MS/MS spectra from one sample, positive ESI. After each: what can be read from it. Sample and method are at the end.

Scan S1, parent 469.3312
[185.133, 293][C14H17+] [187.148, 409][C14H19+] [189.164, 289][C14H21+] [201.163, 452] [205.159, 318][C14H21O+] [333.079, 999]
[405.316, 544][C29H41O+ (loss of CH2O2 + H2O)] [423.324, 525] [451.322, 330][C30H43O3+ (loss of H2O)] [469.331, 588][precursor]
Interpretation: The ion is C30H45O4+. Class: Prenol lipids. Eluted at 5.1 min.

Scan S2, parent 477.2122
[137.060, 999][C8H9O2+] [151.075, 169][C9H11O2+] [165.092, 135][C10H13O2+] [175.075, 352][C11H11O2+] [177.055, 132][C10H9O3+] [195.101, 291][C11H15O3+]
[203.106, 133] [315.086, 254][C17H15O6+] [355.154, 136][C21H23O5+] [367.154, 237][C22H23O5+]
Interpretation: C25H33O9+; most likely C25H32O9 as [M+H]+. No structure assigned. Eluted at 5.1 min.

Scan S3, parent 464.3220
[85.029, 252][C4H5O2+] [93.070, 455][C7H9+] [107.086, 260][C8H11+] [115.039, 373][C5H7O3+] [117.070, 960][C9H9+] [133.049, 432][C5H9O4+]
[135.117, 999][C10H15+] [203.179, 310][C15H23+] [221.190, 290][C15H25O+] [402.163, 549]
Interpretation: C23H46NO8+; most likely C23H42O8 as [M+NH4]+. No structure assigned. A better scan would help confirm this. Eluted at 5.2 min.

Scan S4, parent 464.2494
[85.029, 320][C4H5O2+] [93.070, 930][C7H9+] [97.029, 190][C5H5O2+] [107.086, 284][C8H11+] [115.039, 126][C5H7O3+] [127.039, 190][C6H7O3+]
[133.049, 269][C5H9O4+] [135.117, 999][C10H15+] [145.050, 296][C6H9O4+] [163.060, 160][C6H11O5+]
Interpretation: Tentatively CC1(C)C2C=C(COC3OC(COC4OCC(O)(CO)C4O)C(O)C(O)C3O)CC1C2 or a related isomer (C21H34O10, [M+NH4]+). Class: Prenol lipids. Eluted at 5.2 min.
Candidates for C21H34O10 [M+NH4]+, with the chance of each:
CC1(C)C2CC=C(COC3OC(COC4OCC(O)(CO)C4O)C(O)C(O)C3O)C1C2 (0.07)
CC1(C)C2CC=C(COC3OC(COC4OC(CO)C(O)C4O)C(O)C(O)C3O)C1C2 (0.06)
CC1(C)C2C=C(COC3OC(COC4OCC(O)(CO)C4O)C(O)C(O)C3O)CC1C2 (0.06)
CC1(C)C2CC=C(COC3OC(COC4OCC(O)C(O)C4O)C(O)C(O)C3O)C1C2 (0.05)
something else (0.76)

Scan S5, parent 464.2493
[85.029, 430][C4H5O2+] [93.070, 999][C7H9+] [107.086, 195][C8H11+] [115.039, 141][C5H7O3+] [127.039, 165][C6H7O3+] [133.049, 224][C5H9O4+]
[135.117, 769][C10H15+] [145.050, 227][C6H9O4+] [203.179, 228][C15H23+] [221.190, 192][C15H25O+]
Interpretation: Tentatively CC1(C)C2C=C(COC3OC(COC4OCC(O)(CO)C4O)C(O)C(O)C3O)CC1C2 or a related isomer (C21H34O10, [M+NH4]+). Class: Prenol lipids. Eluted at 5.2 min.
Candidates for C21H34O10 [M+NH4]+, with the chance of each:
CC1(C)C2CC=C(COC3OC(COC4OCC(O)(CO)C4O)C(O)C(O)C3O)C1C2 (0.07)
CC1(C)C2CC=C(COC3OC(COC4OC(CO)C(O)C4O)C(O)C(O)C3O)C1C2 (0.06)
CC1(C)C2C=C(COC3OC(COC4OCC(O)(CO)C4O)C(O)C(O)C3O)CC1C2 (0.06)
CC1(C)C2CC=C(COC3OC(COC4OCC(O)C(O)C4O)C(O)C(O)C3O)C1C2 (0.05)
something else (0.76)

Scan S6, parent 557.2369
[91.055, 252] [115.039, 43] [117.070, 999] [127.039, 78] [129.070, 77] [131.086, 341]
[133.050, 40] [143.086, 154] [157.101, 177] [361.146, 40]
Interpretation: Formula candidates: C30H37O10+, score 0.72. Under C30H37O10+: peaks explained: 157.101 C12H13+, 143.086 C11H11+, 133.050 C5H9O4+, 131.086 C10H11+, 129.070 C10H9+, 127.039 C6H7O3+, 117.070 C9H9+, 115.039 C5H7O3+, 91.055 C7H7+. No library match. Eluted at 5.3 min.

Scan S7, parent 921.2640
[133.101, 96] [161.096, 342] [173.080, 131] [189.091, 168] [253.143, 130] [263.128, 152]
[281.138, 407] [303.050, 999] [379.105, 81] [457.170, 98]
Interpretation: Fragments with one fitting formula: 133.101 C10H13+. Formula: undetermined. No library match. Eluted at 5.3 min.

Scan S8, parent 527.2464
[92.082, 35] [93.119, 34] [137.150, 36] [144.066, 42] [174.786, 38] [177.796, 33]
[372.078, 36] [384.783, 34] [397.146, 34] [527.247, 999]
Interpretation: Best ion formula, uncertain: C24H40NaO11+. A better scan would help confirm this. Eluted at 5.4 min.

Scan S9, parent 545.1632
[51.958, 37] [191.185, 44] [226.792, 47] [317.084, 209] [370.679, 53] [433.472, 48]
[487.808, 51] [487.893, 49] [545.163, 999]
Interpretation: The ion is C25H30NaO12+. A better scan would help confirm this. Eluted at 5.5 min.

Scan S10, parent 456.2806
[55.019, 56][C3H3O+] [57.034, 52][C3H5O+] [73.029, 152][C3H5O2+] [85.029, 907][C4H5O2+] [97.029, 264][C5H5O2+] [115.039, 183][C5H7O3+]
[127.039, 375][C6H7O3+] [133.050, 271][C5H9O4+] [145.049, 999][C6H9O4+] [163.060, 246][C6H11O5+]
Interpretation: Tentatively CCCCCCCCOC1OC(COC2OC(C)C(O)C(O)C2O)C(O)C(O)C1O or a related isomer (C20H38O10, [M+NH4]+). Class: Fatty Acyls. Eluted at 5.9 min.

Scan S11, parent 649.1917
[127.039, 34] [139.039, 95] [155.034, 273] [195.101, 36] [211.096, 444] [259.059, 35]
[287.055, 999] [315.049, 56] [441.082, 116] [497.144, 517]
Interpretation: Formula candidates: C34H33O13+, score 0.65. Top candidate: [M+H]+ of C34H32O13. Under C34H33O13+: fragment formulas: 497.144 C26H25O10+, 441.082 C22H17O10+, 315.049 C16H11O7+, 287.055 C15H11O6+, 211.096 C11H15O4+, 155.034 C7H7O4+, 139.039 C7H7O3+. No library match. Eluted at 6.1 min.

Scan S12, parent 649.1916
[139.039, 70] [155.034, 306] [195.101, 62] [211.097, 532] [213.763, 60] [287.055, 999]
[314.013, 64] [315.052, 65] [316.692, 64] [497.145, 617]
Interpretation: Formula candidates: C34H33O13+, score 0.65; C22H37N2O20+, score 0.10. Top candidate: [M+H]+ of C34H32O13. Under C34H33O13+: main product ions: 497.145 C26H25O10+, 315.052 C16H11O7+, 287.055 C15H11O6+, 211.097 C11H15O4+, 195.101 C11H15O3+, 155.034 C7H7O4+, 139.039 C7H7O3+. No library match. Eluted at 6.1 min.

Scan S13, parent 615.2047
[111.966, 35] [185.042, 103][C6H10NaO5+] [313.162, 628][C14H26NaO6+] [325.032, 55][C15H10NaO7+] [335.664, 140] [424.834, 47]
[487.086, 152][C21H20NaO12+] [570.335, 34] [572.274, 39] [615.204, 999][precursor]
Interpretation: C29H36NaO13+; most likely C29H36O13 as [M+Na]+. No structure assigned. Eluted at 6.5 min.

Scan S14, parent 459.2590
[121.065, 191][C8H9O+] [127.076, 37] [149.060, 39] [163.111, 48][C11H15O+] [177.127, 51][C12H17O+] [179.106, 26]
[187.112, 38] [205.122, 999][C13H17O2+] [223.133, 328][C13H19O3+] [335.666, 40]
Interpretation: Best ion formula, uncertain: C23H39O9+. This ion alone may not settle the call. Eluted at 6.5 min.

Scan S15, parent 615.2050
[51.962, 28] [185.042, 112][C6H10NaO5+] [313.162, 588][C14H26NaO6+] [325.032, 72][C15H10NaO7+] [335.771, 41] [355.763, 40]
[487.084, 144][C21H20NaO12+] [552.548, 39] [579.182, 38] [615.204, 999][precursor]
Interpretation: C29H36NaO13+; most likely C29H36O13 as [M+Na]+. No structure assigned. Eluted at 6.6 min.

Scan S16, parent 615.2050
[169.011, 35][C5H6NaO5+] [185.042, 118][C6H10NaO5+] [202.143, 44] [235.187, 40] [313.162, 436][C14H26NaO6+] [357.111, 38][C21H18NaO4+]
[400.895, 36] [487.082, 176] [615.205, 999][precursor]
Interpretation: C29H36NaO13+; most likely C29H36O13 as [M+Na]+. No structure assigned. Eluted at 6.6 min.

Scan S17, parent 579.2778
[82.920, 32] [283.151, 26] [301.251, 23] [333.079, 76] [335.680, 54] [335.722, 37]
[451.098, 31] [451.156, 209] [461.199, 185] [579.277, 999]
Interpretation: Formula candidates: C28H44NaO11+, score 0.46. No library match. Eluted at 6.9 min.

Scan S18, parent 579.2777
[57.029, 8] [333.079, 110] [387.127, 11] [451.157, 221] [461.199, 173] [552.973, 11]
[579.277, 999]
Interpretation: Formula candidates: C28H44NaO11+, score 0.39. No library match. Eluted at 6.9 min.

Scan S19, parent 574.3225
[55.055, 168][C4H7+] [72.081, 90] [73.065, 250][C4H9O+] [112.997, 33] [117.070, 999][C9H9+] [129.127, 156][C8H17O+]
[335.679, 62] [335.717, 91] [335.798, 31] [454.227, 32]
Interpretation: Best ion formula, uncertain: C25H52NO11S+. A better scan would help confirm this. Eluted at 6.9 min.

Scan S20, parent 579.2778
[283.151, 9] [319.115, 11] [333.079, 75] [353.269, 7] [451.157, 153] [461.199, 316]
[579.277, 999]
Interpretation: Formula candidates: C28H44NaO11+, score 0.32. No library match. Eluted at 7.1 min.

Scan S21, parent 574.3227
[55.055, 196][C4H7+] [57.071, 38] [72.082, 35] [73.065, 243][C4H9O+] [117.070, 999][C9H9+] [127.039, 25]
[129.127, 152][C8H17O+] [231.102, 29] [313.275, 25] [335.675, 45]
Interpretation: C25H52NO11S+; most likely C25H48O11S as [M+NH4]+. No structure assigned. A better scan would help confirm this. Eluted at 7.1 min.

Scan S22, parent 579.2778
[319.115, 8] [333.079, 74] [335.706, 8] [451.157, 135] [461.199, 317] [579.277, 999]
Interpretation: Formula candidates: C28H44NaO11+, score 0.38. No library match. Eluted at 7.1 min.

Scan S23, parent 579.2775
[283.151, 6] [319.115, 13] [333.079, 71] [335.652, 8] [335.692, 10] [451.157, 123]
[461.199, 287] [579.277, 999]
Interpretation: Formula candidates: C28H44NaO11+, score 0.48. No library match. Eluted at 7.1 min.

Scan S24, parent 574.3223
[55.055, 141][C4H7+] [57.071, 36] [72.081, 36] [73.065, 174][C4H9O+] [117.070, 999][C9H9+] [127.039, 24]
[129.127, 151][C8H17O+] [231.102, 25] [335.676, 56] [424.862, 23]
Interpretation: Best ion formula, uncertain: C25H52NO11S+. A better scan would help confirm this. Eluted at 7.1 min.

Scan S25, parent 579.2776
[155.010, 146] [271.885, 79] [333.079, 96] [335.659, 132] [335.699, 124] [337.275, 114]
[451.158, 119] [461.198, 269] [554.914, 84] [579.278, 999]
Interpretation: Best ion formula, uncertain: C25H48NaO11S+. A better scan would help confirm this. Eluted at 7.2 min.

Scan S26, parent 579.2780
[155.010, 111] [263.237, 49][C18H31O+] [333.077, 50] [337.274, 60][C21H37O3+] [348.674, 37] [387.126, 83][C15H24NaO10+]
[451.157, 207][C20H28NaO10+] [461.201, 89] [505.205, 120][C24H34NaO10+ (loss of C4H10O)] [579.277, 999][precursor]
Interpretation: Best ion formula, uncertain: C28H44NaO11+. Eluted at 7.3 min.

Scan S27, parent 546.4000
[71.086, 374][C5H11+] [85.102, 217][C6H13+] [89.060, 971] [121.065, 214][C8H9O+] [133.086, 999] [165.091, 278][C10H13O2+]
[177.112, 301] [291.231, 631][C19H31O2+] [403.232, 215][C20H35O8+] [529.372, 349][C29H53O8+ (loss of NH3)]
Interpretation: [M+NH4]+ of C29H52O8; best candidate, uncertain: CCCCCCCCCc1ccc(OCCOCCOCCOCCOCCOCCOCCO)cc1. Class: Phenol ethers. Eluted at 7.4 min.
Candidates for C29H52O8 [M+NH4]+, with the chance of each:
CCCCCCCCCc1ccc(OCCOCCOCCOCCOCCOCCOCCO)cc1 (0.55)
CCCCCCC(C)(C)c1ccc(OCCOCCOCCOCCOCCOCCOCCO)cc1 (0.09)
CCC(C)CCC(CC)c1ccc(OCCOCCOCCOCCOCCOCCOCCO)cc1 (0.04)
something else (0.32)

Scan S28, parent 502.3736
[71.086, 285][C5H11+] [89.060, 999] [121.065, 305][C8H9O+] [133.086, 760] [165.091, 396][C10H13O2+] [177.112, 273]
[209.117, 198][C12H17O3+] [291.232, 463] [359.205, 629][C18H31O7+] [485.348, 253][C27H49O7+ (loss of NH3)]
Interpretation: Tentatively CCCCCCCCCc1ccc(OCCOCCOCCOCCOCCOCCO)cc1 or a related isomer (C27H48O7, [M+NH4]+). Class: Benzene and substituted derivatives. Eluted at 7.4 min.
Candidates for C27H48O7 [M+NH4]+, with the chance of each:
CCCCCCC(C)(C)c1ccc(OCCOCCOCCOCCOCCOCCO)cc1 (0.21)
CCCCCCCCCc1ccc(OCCOCCOCCOCCOCCOCCO)cc1 (0.14)
something else (0.65)

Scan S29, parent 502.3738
[71.086, 307][C5H11+] [89.060, 909] [121.065, 285][C8H9O+] [133.086, 999] [165.091, 327][C10H13O2+] [177.113, 258]
[209.118, 250][C12H17O3+] [247.206, 254][C17H27O+] [291.231, 444] [359.206, 592][C18H31O7+]
Interpretation: Tentatively CCCCCCCCCc1ccc(OCCOCCOCCOCCOCCOCCO)cc1 or a related isomer (C27H48O7, [M+NH4]+). Eluted at 7.4 min.
Candidates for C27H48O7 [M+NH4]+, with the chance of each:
CCCCCCC(C)(C)c1ccc(OCCOCCOCCOCCOCCOCCO)cc1 (0.21)
CCCCCCCCCc1ccc(OCCOCCOCCOCCOCCOCCO)cc1 (0.14)
something else (0.65)

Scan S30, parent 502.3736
[71.086, 367][C5H11+] [89.060, 987] [121.065, 308][C8H9O+] [133.086, 999] [165.091, 387][C10H13O2+] [177.112, 401]
[247.204, 277] [291.231, 606] [359.206, 636][C18H31O7+] [485.349, 358][C27H49O7+ (loss of NH3)]
Interpretation: Tentatively CCCCCCCCCc1ccc(OCCOCCOCCOCCOCCOCCO)cc1 or a related isomer (C27H48O7, [M+NH4]+). Class: Benzene and substituted derivatives. Eluted at 7.4 min.
Candidates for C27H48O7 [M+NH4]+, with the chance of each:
CCCCCCC(C)(C)c1ccc(OCCOCCOCCOCCOCCOCCO)cc1 (0.21)
CCCCCCCCCc1ccc(OCCOCCOCCOCCOCCOCCO)cc1 (0.14)
something else (0.65)

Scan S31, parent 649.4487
[131.107, 54][C7H15O2+] [177.088, 921] [193.120, 310] [207.099, 559] [223.130, 999] [253.141, 645]
[269.171, 92][C13H26NaO4+] [283.152, 50] [299.182, 97][C14H28NaO5+] [369.225, 47]
Interpretation: Best ion formula, uncertain: C32H66NaO11+. This ion alone may not settle the call. Eluted at 7.6 min.

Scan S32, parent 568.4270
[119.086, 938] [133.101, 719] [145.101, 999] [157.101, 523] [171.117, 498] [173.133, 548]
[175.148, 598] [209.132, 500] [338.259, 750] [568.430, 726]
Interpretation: Fragments with one fitting formula: 173.133 C13H17+, 171.117 C13H15+, 157.101 C12H13+, 145.101 C11H13+, 133.101 C10H13+, 119.086 C9H11+. Formula candidates: C38H54N3O+, score 0.08. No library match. Eluted at 7.6 min.

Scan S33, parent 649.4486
[131.107, 53][C7H15O2+] [177.088, 900] [193.120, 349] [207.099, 479] [223.130, 999] [253.141, 594]
[269.172, 76][C13H26NaO4+] [283.151, 42] [299.182, 99][C14H28NaO5+] [369.225, 44]
Interpretation: Best ion formula, uncertain: C32H66NaO11+. This ion alone may not settle the call. Eluted at 7.6 min.

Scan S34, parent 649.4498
[131.107, 45][C7H15O2+] [177.088, 926] [193.120, 340] [207.099, 502] [223.130, 999] [253.140, 600]
[269.172, 89][C13H26NaO4+] [283.151, 34] [299.182, 86][C14H28NaO5+] [369.225, 47]
Interpretation: C32H66NaO11+; most likely C32H66O11 as [M+Na]+. No structure assigned. This ion alone may not settle the call. Eluted at 7.6 min.

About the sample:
Sample origin: Vaccinium macrocarpon
Acquired on: Orbitrap Fusion
Material: leaf
Setting: botanical garden, adult live plants
Dataset: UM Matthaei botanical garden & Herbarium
Tags: Plant peptides
